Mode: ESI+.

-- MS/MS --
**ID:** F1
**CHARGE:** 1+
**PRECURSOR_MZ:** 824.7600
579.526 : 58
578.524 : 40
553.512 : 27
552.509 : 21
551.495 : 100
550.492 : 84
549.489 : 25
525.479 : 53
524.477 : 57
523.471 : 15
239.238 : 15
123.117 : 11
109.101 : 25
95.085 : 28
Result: Best ion formula, uncertain: C51H100NO6+. What was isolated is the M+2 isotope of that ion. Retention 1663 s.

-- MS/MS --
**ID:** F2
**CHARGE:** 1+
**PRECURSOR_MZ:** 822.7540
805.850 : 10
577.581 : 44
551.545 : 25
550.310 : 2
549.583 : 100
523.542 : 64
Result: Best ion formula, uncertain: C51H100NO6+. Retention 1661 s.

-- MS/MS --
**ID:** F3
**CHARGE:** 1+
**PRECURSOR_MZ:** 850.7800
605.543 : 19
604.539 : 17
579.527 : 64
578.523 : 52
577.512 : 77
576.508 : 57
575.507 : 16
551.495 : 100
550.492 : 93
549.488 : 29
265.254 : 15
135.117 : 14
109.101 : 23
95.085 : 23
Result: Best ion formula, uncertain: C53H102NO6+. What was isolated is the M+2 isotope of that ion. Retention 1661 s.

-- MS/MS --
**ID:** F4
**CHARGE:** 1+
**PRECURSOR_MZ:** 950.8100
654.555 : 45 (C43H74O4+•)
653.552 : 71 (C43H73O4+)
652.539 : 54
651.536 : 81 (C43H71O4+)
602.524 : 50
601.520 : 100 (C39H69O4+)
265.253 : 32 (C18H33O+)
135.117 : 41 (C10H15+)
133.101 : 33 (C10H13+)
121.101 : 49 (C9H13+)
119.086 : 34 (C9H11+)
109.101 : 48 (C8H13+)
95.085 : 75 (C7H11+)
93.070 : 33 (C7H9+)
Result: Best ion formula, uncertain: C61H108NO6+. Retention 1653 s.

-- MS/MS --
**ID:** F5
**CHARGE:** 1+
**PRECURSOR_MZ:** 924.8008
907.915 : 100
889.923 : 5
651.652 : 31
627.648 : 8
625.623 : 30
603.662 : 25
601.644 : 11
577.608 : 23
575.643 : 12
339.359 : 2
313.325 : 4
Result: Composition C59H106NO6+; not identified further. This scan alone may not settle the call. Retention 1655 s.

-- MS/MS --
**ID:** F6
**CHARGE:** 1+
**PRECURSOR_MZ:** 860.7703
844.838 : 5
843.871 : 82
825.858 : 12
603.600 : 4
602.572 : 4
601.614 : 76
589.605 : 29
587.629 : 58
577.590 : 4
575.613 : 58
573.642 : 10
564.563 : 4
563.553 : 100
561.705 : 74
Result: Best ion formula, uncertain: C54H102NO6+. Retention 1649 s.

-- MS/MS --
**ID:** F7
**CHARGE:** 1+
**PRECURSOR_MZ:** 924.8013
907.875 : 84
907.254 : 5
889.870 : 7
651.569 : 8 (C44H75O3+)
627.587 : 15
625.566 : 20
623.567 : 19 (C42H73NO2+•)
605.609 : 9
603.597 : 100
601.612 : 4
577.578 : 35
341.327 : 3
287.269 : 7
269.216 : 3
Result: Composition C59H106NO6+; not identified further. Class: Glycerolipids. This scan alone may not settle the call. Retention 1665 s.

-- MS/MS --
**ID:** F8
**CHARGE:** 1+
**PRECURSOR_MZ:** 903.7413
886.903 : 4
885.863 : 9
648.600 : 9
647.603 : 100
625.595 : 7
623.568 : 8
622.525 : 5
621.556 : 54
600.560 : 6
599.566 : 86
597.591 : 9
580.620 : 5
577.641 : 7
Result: Composition C57H100NaO6+; not identified further. This scan alone may not settle the call. Retention 1657 s.

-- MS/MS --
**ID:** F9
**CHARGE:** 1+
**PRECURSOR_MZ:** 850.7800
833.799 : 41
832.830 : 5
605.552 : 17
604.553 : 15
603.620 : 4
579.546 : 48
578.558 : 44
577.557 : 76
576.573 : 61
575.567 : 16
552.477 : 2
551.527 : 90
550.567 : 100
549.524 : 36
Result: Best ion formula, uncertain: C53H102NO6+. What was isolated is the M+2 isotope of that ion. Retention 1661 s.

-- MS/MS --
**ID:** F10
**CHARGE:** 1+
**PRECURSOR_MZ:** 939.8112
705.706 : 14 (C49H89N2+)
651.540 : 20
639.526 : 15
616.291 : 16
397.733 : 14
362.321 : 16
291.232 : 100 (C19H31O2+)
169.023 : 16
144.164 : 14
123.117 : 23 (C9H15+)
109.102 : 25 (C8H13+)
97.101 : 16 (C7H13+)
95.086 : 31 (C7H11+)
91.054 : 14 (C7H7+)
Result: Best ion formula, uncertain: C59H107N2O6+. Another ion of the same compound would help confirm this. Retention 1657 s.

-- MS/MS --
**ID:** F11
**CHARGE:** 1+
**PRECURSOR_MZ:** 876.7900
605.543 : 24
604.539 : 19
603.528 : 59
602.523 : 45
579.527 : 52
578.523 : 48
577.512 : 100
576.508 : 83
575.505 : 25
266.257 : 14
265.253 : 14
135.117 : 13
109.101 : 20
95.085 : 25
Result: Best ion formula, uncertain: C55H104NO6+. What was isolated is the M+2 isotope of that ion. Retention 1662 s.

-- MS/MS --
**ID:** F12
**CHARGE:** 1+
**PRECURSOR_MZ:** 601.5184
601.520 : 100 (C39H69O4+ (precursor))
265.253 : 21 (C18H33O+)
263.238 : 27 (C18H31O+)
163.148 : 14 (C12H19+)
149.133 : 21 (C11H17+)
137.133 : 14 (C10H17+)
135.117 : 38 (C10H15+)
123.117 : 29 (C9H15+)
121.101 : 40 (C9H13+)
109.101 : 49 (C8H13+)
107.086 : 18 (C8H11+)
97.101 : 22 (C7H13+)
95.085 : 72 (C7H11+)
93.070 : 18 (C7H9+)
Result: Best ion formula, uncertain: C39H69O4+. Retention 1665 s.

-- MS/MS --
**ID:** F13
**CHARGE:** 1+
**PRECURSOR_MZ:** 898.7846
881.832 : 53
863.847 : 4
625.570 : 19
599.598 : 13 (C38H79O4+)
577.582 : 100
575.634 : 6
313.318 : 2
287.271 : 6
269.285 : 3
Result: Best ion formula, uncertain: C57H104NO6+. Retention 1659 s.

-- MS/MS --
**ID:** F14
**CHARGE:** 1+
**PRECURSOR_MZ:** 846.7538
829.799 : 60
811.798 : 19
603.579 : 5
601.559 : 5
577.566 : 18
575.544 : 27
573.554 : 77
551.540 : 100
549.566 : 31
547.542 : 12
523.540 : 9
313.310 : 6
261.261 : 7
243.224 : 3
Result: Best ion formula, uncertain: C53H100NO6+. Retention 1651 s.

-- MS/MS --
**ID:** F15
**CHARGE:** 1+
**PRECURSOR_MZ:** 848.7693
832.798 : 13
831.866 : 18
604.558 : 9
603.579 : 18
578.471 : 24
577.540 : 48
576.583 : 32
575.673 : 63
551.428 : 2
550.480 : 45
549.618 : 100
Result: Best ion formula, uncertain: C53H102NO6+. Retention 1659 s.

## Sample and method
Acquired on: LTQ Velos ETD
This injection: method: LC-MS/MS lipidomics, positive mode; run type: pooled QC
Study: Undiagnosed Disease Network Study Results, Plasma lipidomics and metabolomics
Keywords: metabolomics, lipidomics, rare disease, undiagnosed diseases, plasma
